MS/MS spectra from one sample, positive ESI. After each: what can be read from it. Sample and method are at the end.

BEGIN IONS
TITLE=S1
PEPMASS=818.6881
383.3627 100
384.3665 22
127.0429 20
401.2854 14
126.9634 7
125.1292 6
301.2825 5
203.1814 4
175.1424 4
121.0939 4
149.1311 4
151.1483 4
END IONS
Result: Tentative composition C50H92NO7+. Some main peaks are unassigned, so the spectrum may be mixed. RT = 6.2 min CE 20.

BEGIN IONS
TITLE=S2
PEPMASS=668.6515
650.6439 100 C42H84NO3+ (H2O lost)
651.6464 53
282.2777 53 C18H36NO+
264.2699 29 C18H34N+
300.2907 26 C18H38NO2+
633.6351 15
252.2664 11
652.6545 10
318.3054 9
632.6461 9
265.2510 8 C18H33O+
368.3877 8 C24H50NO+
300.2714 7
369.3964 6
339.2773 6
107.0872 6
632.5876 5
652.6827 5
END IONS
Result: Probably Cer 42:0;O3, C42H85NO4, as [M+H]+. (p = 0.74). RT = 6.3 min CE 20.

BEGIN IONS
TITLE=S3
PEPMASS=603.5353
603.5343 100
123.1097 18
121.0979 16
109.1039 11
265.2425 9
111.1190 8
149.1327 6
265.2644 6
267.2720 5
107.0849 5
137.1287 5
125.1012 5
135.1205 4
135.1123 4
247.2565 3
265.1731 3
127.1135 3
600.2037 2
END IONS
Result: Tentative composition C39H71O4+. RT = 5.8 min CE 20.

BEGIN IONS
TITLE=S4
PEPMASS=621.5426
339.2897 100 C21H39O3+
604.5587 22
603.5289 19
603.5071 17
121.1035 16
135.1166 16 C10H15+
340.2882 13
109.0948 10
604.5076 9
265.2529 8 C18H33O+
341.2922 8
265.2420 7
149.1258 6
109.1033 6
178.1704 5
605.5430 5
529.4986 5 C36H65O2+ (C3H8O3 lost)
111.1139 4
END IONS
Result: Ion C39H73O5+, likely [M+H]+ of C39H72O5; structure open. (p = 0.89). RT = 5.7 min CE 20.

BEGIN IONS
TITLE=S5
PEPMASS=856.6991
397.3804 100 C29H49+
398.3847 27
377.2556 6
389.2672 5 C24H37O4+
END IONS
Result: Ion C53H94NO7+, likely [M+NH4]+ of C53H90O7; structure open. Class: Steroids and steroid derivatives. (p = 0.98). RT = 6.2 min CE 20.
Chance of each structure for C53H90O7 [M+NH4]+: CCCCCC=CCC=CCCCCCCCC(=O)OCC1OC(OC2CCC3(C)C(=CCC4C3CCC3(C)C(C(C)CCC(CC)C(C)C)CCC43)C2)C(O)C(O)C1O 0.30; CCCCCC=CCC=CCCCCCCCC(=O)OC1C(O)C(CO)OC(OC2CCC3(C)C(=CCC4C3CCC3(C)C(C(C)CCC(CC)C(C)C)CCC43)C2)C1O 0.09; C=C(C)C(CC)CCC(C)C1CCC2C3CC=C4CC(OC5OC(COC(=O)CCCCCCCC=CCCCCCCCC)C(O)C(O)C5O)CCC4(C)C3CCC12C 0.05; CCCCCCCCCC=CCCCCCCCC(=O)OCC1OC(OC2CCC3(C)C(=CCC4C3CCC3(C)C(C(C)C=CC(C)C(C)C)CCC43)C2)C(O)C(O)C1O 0.04; CCCCCCC=CCC=CCCCCCCCC(=O)OCC1OC(OC2CCC3(C)C(=CCC4C3CCC3(C)C(C(C)CCC(C)C(C)C)CCC43)C2)C(O)C(O)C1O 0.03; none of these 0.49

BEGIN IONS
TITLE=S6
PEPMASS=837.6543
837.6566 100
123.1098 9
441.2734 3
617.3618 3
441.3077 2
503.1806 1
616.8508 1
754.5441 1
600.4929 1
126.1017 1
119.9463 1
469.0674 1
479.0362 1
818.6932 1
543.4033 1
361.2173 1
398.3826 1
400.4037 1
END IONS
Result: Ion formula C51H90NaO7+; adduct and structure open. This ion alone may not settle the call. RT = 6.4 min CE 20.

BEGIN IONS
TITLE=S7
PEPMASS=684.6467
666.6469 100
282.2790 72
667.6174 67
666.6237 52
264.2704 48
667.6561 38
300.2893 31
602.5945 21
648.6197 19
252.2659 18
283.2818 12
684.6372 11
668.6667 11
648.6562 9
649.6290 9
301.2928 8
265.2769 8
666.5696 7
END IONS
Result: Ion formula C42H86NO5+; adduct and structure open. RT = 6.1 min CE 20.

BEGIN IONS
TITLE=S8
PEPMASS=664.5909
337.2713 100 C21H37O3+
629.5468 93 C41H73O4+ (H2O + NH3 lost)
367.3316 80
367.3116 45
368.3243 26
338.2824 22 C24H36N+
630.5295 14
123.1237 14
630.5544 13
235.2541 13
135.1140 11
137.1298 10
631.5453 10
161.1329 10 C12H17+
293.2767 9
149.1330 9 C11H17+
263.2455 9
369.3401 7
END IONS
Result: Tentative composition C41H78NO5+. This scan alone may not settle the call. (p = 0.81). RT = 5.8 min CE 20.

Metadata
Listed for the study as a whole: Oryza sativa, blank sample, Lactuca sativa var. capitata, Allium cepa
Acquired on: Waters Xevo G2 Q-Tof
Sample: tissue: caryopsis; organism: Oryza sativa; cultivar: Koshihikari
Project: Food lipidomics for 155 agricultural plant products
